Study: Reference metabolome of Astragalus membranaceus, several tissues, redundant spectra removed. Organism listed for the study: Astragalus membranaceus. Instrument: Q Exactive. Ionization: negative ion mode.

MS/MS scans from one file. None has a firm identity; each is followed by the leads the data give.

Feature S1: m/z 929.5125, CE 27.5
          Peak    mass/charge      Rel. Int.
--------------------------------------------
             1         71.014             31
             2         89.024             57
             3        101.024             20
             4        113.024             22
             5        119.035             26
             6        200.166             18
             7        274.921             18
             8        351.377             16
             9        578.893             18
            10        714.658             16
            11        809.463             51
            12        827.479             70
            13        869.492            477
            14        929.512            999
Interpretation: Tentative composition C47H77O18-.
Peaks: 71.014 C3H3O2-; 89.024 C3H5O3-; 101.024 C4H5O3-; 113.024 C5H5O3-; 119.035 C4H7O4-; 827.479 C43H71O15- (loss of C4H6O3); 869.492 C45H73O16- (loss of C2H4O2); 929.512 C47H77O18- (precursor)

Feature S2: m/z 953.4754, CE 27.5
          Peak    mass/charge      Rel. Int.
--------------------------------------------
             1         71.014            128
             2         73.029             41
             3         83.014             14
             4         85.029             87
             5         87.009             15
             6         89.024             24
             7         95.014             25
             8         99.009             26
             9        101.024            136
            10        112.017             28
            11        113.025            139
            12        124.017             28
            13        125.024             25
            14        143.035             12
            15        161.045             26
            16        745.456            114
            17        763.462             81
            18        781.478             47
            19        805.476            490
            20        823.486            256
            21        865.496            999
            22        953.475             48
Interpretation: Low-mass fragments fit 113.025 C5H5O3-, 101.024 C4H5O3-, 85.029 C4H5O2-, 71.014 C3H3O2-.

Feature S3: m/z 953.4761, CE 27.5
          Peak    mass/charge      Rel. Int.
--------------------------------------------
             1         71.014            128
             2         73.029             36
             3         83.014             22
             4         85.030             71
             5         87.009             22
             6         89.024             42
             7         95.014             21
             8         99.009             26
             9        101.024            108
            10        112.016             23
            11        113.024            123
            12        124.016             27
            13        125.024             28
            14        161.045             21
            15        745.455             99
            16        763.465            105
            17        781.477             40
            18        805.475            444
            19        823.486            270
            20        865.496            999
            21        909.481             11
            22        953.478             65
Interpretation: Low-mass fragments fit 113.024 C5H5O3-, 101.024 C4H5O3-, 85.030 C4H5O2-, 71.014 C3H3O2-.

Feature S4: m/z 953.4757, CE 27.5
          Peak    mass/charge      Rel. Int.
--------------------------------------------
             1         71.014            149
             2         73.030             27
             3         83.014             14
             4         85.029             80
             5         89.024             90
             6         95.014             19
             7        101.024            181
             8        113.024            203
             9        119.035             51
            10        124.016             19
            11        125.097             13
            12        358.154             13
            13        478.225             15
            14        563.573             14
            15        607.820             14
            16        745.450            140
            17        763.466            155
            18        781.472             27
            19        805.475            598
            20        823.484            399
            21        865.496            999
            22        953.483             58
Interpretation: Low-mass fragments fit 113.024 C5H5O3-, 101.024 C4H5O3-, 89.024 C3H5O3-, 85.029 C4H5O2-, 71.014 C3H3O2-.

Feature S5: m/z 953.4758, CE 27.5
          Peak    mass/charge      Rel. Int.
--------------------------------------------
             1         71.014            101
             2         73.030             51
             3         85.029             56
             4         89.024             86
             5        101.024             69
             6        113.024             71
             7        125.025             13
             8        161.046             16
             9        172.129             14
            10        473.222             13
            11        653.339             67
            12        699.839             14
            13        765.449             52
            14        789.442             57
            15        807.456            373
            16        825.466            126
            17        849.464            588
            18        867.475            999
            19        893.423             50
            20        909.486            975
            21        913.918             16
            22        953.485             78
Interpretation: Ion C48H73O19-, likely [M-H]- of C48H74O19; structure open. Class: Steroids and steroid derivatives.
Peaks: 71.014 C3H3O2-; 73.030 C3H5O2-; 85.029 C4H5O2-; 89.024 C3H5O3-; 101.024 C4H5O3-; 113.024 C5H5O3-; 653.339 C30H53O15-; 789.442 C43H65O13- (loss of C5H8O6); 807.456 C43H67O14- (loss of C5H6O5); 825.466 C43H69O15- (loss of C5H4O4); 849.464 C45H69O15- (loss of C3H4O4); 867.475 C45H71O16- (loss of C3H2O3); 909.486 C47H73O17- (loss of CO2); 953.485 C48H73O19- (precursor)

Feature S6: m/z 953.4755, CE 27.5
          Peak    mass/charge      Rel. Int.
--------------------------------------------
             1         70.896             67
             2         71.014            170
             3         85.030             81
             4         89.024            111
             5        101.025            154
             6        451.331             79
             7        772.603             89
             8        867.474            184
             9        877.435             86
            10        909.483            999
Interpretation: Ion C48H73O19-, likely [M-H]- of C48H74O19; structure open.

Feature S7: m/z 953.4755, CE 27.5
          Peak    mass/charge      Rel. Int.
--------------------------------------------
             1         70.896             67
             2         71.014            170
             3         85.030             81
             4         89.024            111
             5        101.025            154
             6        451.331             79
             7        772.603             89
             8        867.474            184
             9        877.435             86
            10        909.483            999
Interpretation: Ion C48H73O19-, likely [M-H]- of C48H74O19; structure open.

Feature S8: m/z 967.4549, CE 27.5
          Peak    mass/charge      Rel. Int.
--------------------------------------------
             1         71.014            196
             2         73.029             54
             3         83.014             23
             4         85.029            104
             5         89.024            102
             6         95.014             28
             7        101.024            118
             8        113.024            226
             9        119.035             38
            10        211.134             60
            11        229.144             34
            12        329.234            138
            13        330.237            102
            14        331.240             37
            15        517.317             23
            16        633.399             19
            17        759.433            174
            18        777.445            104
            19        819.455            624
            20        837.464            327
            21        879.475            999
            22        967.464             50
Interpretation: Ion C48H71O20-, likely [M-H]- of C48H72O20; structure open.
Peaks: 71.014 C3H3O2-; 73.029 C3H5O2-; 85.029 C4H5O2-; 89.024 C3H5O3-; 101.024 C4H5O3-; 113.024 C5H5O3-; 211.134 C12H19O3-; 329.234 C18H33O5-; 330.237 C25H30-•; 759.433 C42H63O12-; 777.445 C42H65O13- (loss of C6H6O7); 819.455 C44H67O14- (loss of C4H4O6); 837.464 C44H69O15- (loss of C4H2O5); 879.475 C46H71O16- (loss of C2O4); 967.464 C48H71O20- (precursor)
